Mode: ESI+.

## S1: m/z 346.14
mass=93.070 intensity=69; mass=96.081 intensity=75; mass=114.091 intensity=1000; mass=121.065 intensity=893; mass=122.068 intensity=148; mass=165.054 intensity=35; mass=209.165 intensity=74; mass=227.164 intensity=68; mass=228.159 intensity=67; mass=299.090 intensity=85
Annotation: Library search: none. Formula: undetermined. Low-mass fragments fit 121.065 C8H9O+, 114.091 C6H12NO+, 96.081 C6H10N+, 93.070 C7H9+. Eluted at 2.8 min.

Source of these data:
Organism: Euphorbiaceae
Mass spectrometer: Q-Exactive Plus
Preparation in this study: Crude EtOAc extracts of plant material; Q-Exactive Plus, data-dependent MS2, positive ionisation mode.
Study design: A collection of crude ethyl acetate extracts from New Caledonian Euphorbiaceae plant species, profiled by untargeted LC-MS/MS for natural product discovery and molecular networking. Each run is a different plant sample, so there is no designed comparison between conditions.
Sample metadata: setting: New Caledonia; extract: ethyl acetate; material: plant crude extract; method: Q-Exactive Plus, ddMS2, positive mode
Data set: New Caledonian Euphorbiaceae part1
